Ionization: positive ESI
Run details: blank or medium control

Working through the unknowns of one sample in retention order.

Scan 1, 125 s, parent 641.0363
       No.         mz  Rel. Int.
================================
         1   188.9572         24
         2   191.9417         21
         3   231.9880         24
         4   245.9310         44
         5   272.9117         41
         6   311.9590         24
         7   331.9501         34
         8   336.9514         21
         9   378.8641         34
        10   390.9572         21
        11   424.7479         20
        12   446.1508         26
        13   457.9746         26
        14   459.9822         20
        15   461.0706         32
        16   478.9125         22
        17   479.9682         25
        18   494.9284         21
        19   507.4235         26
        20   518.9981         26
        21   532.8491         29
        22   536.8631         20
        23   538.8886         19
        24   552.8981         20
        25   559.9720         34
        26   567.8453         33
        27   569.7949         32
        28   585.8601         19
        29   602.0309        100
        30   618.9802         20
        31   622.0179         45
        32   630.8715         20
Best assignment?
Reads as inorganic or metal-containing ion. (p = 0.65)

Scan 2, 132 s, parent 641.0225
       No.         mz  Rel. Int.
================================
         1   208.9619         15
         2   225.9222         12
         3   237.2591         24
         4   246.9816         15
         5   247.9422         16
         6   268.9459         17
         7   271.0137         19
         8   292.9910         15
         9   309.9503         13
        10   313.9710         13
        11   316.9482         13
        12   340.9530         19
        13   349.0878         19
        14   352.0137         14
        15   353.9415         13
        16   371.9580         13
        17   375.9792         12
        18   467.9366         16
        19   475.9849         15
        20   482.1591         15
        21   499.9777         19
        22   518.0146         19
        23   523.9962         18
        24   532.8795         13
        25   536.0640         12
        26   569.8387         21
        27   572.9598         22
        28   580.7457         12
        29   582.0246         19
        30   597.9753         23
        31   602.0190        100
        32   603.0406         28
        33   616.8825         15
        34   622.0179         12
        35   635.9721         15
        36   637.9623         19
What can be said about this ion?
Reads as inorganic or metal-containing ion. (p = 0.65)

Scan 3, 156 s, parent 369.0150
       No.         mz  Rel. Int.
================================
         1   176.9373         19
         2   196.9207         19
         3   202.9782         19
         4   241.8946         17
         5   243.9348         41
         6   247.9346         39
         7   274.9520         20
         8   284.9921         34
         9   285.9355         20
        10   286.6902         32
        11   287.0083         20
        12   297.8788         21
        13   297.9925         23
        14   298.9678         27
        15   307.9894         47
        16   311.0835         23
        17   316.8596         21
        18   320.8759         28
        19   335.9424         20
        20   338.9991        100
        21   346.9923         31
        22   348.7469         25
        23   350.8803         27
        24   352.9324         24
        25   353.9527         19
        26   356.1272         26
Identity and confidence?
Reads as inorganic or metal-containing ion. (p = 0.65)

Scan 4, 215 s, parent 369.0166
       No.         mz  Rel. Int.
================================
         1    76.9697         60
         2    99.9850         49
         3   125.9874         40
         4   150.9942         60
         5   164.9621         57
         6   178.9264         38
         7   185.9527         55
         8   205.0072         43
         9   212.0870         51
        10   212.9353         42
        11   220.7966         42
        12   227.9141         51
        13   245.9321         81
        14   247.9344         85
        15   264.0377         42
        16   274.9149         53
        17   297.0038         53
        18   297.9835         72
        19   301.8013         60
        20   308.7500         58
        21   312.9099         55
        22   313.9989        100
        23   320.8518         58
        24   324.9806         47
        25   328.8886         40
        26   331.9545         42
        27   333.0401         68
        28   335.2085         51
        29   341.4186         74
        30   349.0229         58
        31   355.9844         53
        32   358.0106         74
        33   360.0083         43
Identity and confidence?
Reads as inorganic or metal-containing ion. (p = 0.65)

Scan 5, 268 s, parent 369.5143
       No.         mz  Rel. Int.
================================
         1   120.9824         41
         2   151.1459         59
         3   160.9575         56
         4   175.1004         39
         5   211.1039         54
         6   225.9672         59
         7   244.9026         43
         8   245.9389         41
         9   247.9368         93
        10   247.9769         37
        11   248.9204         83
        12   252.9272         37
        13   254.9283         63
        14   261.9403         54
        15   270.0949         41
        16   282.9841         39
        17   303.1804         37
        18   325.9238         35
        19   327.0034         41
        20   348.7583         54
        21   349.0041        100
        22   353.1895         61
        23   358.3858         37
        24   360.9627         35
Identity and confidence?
Reads as inorganic or metal-containing ion. (p = 0.65)

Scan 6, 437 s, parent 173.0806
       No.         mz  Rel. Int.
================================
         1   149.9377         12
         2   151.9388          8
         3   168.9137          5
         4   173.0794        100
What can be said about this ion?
Ion formula probably C8H13O4+.

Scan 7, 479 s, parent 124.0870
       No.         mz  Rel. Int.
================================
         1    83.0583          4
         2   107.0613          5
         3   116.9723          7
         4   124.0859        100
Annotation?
Composition C6H10N3+; not identified further.

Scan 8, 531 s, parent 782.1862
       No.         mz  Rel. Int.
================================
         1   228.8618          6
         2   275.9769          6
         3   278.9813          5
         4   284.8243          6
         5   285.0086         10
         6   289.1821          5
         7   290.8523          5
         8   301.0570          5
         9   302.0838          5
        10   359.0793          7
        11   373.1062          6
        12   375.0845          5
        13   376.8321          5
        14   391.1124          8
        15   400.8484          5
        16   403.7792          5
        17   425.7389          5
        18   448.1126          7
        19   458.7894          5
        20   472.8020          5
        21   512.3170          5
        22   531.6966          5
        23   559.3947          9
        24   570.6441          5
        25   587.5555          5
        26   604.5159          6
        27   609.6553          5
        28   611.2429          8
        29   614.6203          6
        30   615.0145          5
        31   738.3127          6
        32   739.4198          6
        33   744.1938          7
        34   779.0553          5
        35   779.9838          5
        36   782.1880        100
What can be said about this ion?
[M+NH4]+ of C37H36N2O10S3; a weak lead is Fast green FCF, CCN(Cc1cccc(S(=O)(=O)O)c1)c1ccc(C(=C2C=CC(=[N+](CC)Cc3cccc(S(=O)(=O)O)c3)C=C2)c2ccc(O)cc2S(=O)(=O)[O-])cc1 or something close to it.

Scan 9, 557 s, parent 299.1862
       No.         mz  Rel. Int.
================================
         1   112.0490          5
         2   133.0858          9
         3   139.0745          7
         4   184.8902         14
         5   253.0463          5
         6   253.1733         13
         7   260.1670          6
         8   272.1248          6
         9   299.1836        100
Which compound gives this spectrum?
Ion formula probably C16H27O5+. This scan alone may not settle the call.

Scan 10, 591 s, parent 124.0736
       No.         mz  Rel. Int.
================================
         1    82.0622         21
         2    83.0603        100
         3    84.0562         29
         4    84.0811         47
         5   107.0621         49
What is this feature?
Precursor loses C2H2O to 82.0622. Small ions: 84.0811 C5H10N+, 83.0603 C4H7N2+. Commonly read as 84.0811 (lysine or pipecolate immonium), though other structures fit.
